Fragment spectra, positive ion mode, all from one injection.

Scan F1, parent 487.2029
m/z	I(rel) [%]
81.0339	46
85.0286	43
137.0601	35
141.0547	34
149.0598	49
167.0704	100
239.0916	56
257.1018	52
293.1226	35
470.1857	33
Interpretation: Small ions: 85.0286 C4H5O2+, 81.0339 C5H5O+. It comes off at 0.2 min.

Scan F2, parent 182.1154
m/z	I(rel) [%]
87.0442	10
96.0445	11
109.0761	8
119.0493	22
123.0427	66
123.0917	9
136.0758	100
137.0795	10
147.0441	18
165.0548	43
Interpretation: Ion formula probably C8H17NNaO2+. Much of the strong signal is not assigned to this ion. It comes off at 0.3 min.

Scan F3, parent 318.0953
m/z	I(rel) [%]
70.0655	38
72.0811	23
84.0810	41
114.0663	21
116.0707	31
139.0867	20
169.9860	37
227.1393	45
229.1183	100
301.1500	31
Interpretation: Ion formula probably C11H21KNO7+. This ion alone may not settle the call. It comes off at 0.3 min.

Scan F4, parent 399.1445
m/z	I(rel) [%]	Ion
84.0810	33	C5H10N+
97.0285	61	C5H5O2+
102.0551	47	C4H8NO2+
130.0864	18	C6H12NO2+
136.0619	79	C5H6N5+
137.0461	18	C5H5N4O+
138.0553	30	C7H8NO2+
148.0606	29	C5H10NO4+
204.0868	22
250.0936	100	C10H12N5O3+
Interpretation: [M]+ of C15H23N6O5S; best candidate, uncertain: S-adenosyl-L-methionine, C[S+](CCC(N)C(=O)O)CC1OC(n2cnc3c(N)ncnc32)C(O)C1O. Confidence 0.59. It comes off at 0.3 min.
Structure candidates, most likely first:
- S-adenosyl-L-methionine, C[S+](CCC(N)C(=O)O)CC1OC(n2cnc3c(N)ncnc32)C(O)C1O as [M]+ 59%
- CC(C(N)C(=O)[O-])[S+](C)CC1OC(n2cnc3c(N)ncnc32)C(O)C1O as [M]+ 6%
- C[S+](CCC(N)C(=O)O)C(O)C1OC(n2cnc3c(N)ncnc32)CC1O as [M]+ 3%
- none of these 32%

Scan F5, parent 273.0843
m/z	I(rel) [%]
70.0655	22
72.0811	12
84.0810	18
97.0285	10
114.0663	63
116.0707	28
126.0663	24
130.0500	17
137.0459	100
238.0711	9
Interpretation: Ion formula probably C10H9N8O2+. A better scan would help confirm this. It comes off at 0.4 min.

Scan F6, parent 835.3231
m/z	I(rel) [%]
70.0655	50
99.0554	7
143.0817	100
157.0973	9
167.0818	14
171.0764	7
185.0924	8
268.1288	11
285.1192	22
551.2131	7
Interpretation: Small ions: 171.0764 C7H11N2O3+, 99.0554 C4H7N2O+, 70.0655 C4H8N+. Possible markers: 70.0655 (proline immonium). It comes off at 0.4 min.

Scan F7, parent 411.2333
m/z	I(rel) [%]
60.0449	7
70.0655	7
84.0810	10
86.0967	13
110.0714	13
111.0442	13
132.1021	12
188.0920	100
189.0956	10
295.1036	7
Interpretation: Small ions: 86.0967 C5H12N+, 84.0810 C5H10N+, 70.0655 C4H8N+, 60.0449 C2H6NO+. Tentative formulas, best first: C17H35N2O9+, score 0.19. It comes off at 0.4 min.

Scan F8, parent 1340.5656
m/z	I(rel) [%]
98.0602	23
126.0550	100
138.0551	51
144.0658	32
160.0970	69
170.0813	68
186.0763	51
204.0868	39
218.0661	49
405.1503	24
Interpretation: Small ions: 144.0658 C6H10NO3+, 98.0602 C5H8NO+. It comes off at 0.5 min.

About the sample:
Source: Mus musculus
MS platform: Q Exactive
Study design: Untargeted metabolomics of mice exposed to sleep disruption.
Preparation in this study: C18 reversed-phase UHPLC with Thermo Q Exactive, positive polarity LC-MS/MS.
Strain: C57BL/6N
Treatment: sleep disruption (group not specified)
Method: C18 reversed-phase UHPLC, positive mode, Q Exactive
Study: ONR MouseStudy
Keywords: Sleep disruption
Accession: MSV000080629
